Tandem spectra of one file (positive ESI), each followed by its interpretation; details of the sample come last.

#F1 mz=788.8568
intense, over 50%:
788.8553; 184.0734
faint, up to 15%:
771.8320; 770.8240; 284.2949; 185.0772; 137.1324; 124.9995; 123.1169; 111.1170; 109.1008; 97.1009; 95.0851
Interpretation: By mass alone: 123.1169 C9H15+, 109.1008 C8H13+. Retention 74.1 min.

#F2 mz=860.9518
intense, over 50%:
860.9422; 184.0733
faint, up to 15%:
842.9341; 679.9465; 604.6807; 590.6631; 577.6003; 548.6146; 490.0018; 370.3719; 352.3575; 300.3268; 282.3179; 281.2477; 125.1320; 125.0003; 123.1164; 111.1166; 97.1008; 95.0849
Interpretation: By mass alone: 111.1166 C8H15+, 97.1008 C7H13+. Retention 74.7 min.

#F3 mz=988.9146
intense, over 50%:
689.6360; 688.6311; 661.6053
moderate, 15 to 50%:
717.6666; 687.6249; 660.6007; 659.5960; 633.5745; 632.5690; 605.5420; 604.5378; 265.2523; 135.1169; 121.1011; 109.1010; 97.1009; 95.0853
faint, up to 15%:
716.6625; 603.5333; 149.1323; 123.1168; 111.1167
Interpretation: Ion formula probably C63H120NO6+. What was isolated is the M+2 isotope of that ion. Retention 73.9 min.

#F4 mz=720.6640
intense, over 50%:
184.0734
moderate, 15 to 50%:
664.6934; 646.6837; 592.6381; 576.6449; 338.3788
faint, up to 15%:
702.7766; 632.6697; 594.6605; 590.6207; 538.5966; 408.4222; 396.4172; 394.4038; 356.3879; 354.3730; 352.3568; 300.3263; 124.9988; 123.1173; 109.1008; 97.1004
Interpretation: By mass alone: 123.1173 C9H15+, 109.1008 C8H13+, 97.1004 C7H13+. Retention 74.2 min.

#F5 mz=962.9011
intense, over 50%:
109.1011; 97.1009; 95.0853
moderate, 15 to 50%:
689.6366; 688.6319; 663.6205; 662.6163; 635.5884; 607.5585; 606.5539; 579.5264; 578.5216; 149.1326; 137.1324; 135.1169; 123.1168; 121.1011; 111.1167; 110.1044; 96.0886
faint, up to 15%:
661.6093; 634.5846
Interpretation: Ion formula probably C61H118NO6+. Retention 73.9 min.

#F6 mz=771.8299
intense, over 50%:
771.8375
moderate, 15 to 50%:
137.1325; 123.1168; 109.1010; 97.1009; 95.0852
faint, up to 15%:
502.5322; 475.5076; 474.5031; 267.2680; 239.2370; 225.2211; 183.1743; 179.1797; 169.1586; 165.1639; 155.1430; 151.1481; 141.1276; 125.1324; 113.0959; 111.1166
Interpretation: By mass alone: 169.1586 C11H21O+, 165.1639 C12H21+, 155.1430 C10H19O+, 151.1481 C11H19+, 141.1276 C9H17O+, 137.1325 C10H17+, 125.1324 C9H17+, 123.1168 C9H15+, 113.0959 C7H13O+, 111.1166 C8H15+, 109.1010 C8H13+, 97.1009 C7H13+, 95.0852 C7H11+. Retention 74.2 min.

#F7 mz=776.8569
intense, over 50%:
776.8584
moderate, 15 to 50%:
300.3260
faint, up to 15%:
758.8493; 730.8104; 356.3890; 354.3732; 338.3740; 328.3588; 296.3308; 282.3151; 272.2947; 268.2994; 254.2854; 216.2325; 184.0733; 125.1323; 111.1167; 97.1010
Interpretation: Losses from the precursor: H2O to 758.8493. By mass alone: 111.1167 C8H15+, 97.1010 C7H13+. Retention 74.6 min.

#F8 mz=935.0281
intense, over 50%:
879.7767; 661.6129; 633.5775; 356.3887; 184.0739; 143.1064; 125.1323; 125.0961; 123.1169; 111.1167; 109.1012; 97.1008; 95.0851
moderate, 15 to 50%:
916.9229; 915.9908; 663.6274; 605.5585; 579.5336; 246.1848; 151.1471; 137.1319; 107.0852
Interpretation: By mass alone: 137.1319 C10H17+, 125.1323 C9H17+, 125.0961 C8H13O+, 123.1169 C9H15+, 111.1167 C8H15+, 109.1012 C8H13+, 107.0852 C8H11+, 97.1008 C7H13+, 95.0851 C7H11+. Retention 74.4 min.

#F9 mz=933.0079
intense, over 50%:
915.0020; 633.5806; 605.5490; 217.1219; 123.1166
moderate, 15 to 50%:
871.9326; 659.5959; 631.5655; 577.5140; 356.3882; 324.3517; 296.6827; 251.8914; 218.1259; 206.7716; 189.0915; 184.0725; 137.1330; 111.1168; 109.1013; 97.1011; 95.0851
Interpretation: By mass alone: 137.1330 C10H17+, 123.1166 C9H15+, 111.1168 C8H15+, 109.1013 C8H13+, 97.1011 C7H13+, 95.0851 C7H11+. Retention 74.4 min.

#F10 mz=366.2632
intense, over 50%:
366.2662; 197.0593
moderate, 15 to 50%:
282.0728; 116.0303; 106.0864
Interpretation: Ion formula probably C21H36NO4+. Retention 74.2 min.

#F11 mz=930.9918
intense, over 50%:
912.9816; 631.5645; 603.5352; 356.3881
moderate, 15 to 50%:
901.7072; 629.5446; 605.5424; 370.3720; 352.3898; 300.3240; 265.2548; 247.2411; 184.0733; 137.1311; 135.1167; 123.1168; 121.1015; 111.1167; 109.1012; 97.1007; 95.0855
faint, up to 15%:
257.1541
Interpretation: Losses from the precursor: H2O to 912.9816. By mass alone: 135.1167 C10H15+, 123.1168 C9H15+, 121.1015 C9H13+, 111.1167 C8H15+, 109.1012 C8H13+, 97.1007 C7H13+, 95.0855 C7H11+. Retention 74.3 min.

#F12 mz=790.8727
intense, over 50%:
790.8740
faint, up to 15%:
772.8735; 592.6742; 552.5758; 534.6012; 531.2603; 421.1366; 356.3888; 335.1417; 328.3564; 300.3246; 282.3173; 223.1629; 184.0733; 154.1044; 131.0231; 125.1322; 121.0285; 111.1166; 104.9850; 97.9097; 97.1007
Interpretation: By mass alone: 125.1322 C9H17+, 111.1166 C8H15+, 97.1007 C7H13+. Retention 74.5 min.

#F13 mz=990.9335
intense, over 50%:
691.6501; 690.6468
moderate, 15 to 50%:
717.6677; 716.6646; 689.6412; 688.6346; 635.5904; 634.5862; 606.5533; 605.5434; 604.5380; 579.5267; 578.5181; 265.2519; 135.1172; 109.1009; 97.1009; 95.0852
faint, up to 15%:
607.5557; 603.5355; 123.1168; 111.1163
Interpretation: Ion formula probably C63H122NO6+. What was isolated is the M+2 isotope of that ion. Estimated probability 0.73. Retention 74.5 min.

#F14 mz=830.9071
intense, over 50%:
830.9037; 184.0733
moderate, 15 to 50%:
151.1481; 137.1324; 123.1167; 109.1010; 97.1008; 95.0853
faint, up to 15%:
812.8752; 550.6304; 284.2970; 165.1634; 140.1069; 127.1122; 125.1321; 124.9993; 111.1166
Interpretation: By mass alone: 165.1634 C12H21+, 151.1481 C11H19+, 140.1069 C8H14NO+, 137.1324 C10H17+, 125.1321 C9H17+, 123.1167 C9H15+, 111.1166 C8H15+, 109.1010 C8H13+, 97.1008 C7H13+, 95.0853 C7H11+. Retention 74.2 min.

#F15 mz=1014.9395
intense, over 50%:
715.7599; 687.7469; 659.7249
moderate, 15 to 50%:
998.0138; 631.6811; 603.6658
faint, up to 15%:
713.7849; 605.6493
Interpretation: Ion formula probably C65H124NO6+. A better scan would help confirm this. Retention 74.3 min.

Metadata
Sample origin: Homo sapiens
Acquired on: LTQ Orbitrap Velos
Study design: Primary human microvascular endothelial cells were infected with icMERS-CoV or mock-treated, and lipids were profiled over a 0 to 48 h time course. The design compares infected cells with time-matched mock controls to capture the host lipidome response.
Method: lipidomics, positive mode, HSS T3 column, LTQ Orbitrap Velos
Time: 24 h
Treatment: icMERS-CoV infection
Material: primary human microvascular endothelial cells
Extract: MPLEx chloroform phase (lipids)
Title: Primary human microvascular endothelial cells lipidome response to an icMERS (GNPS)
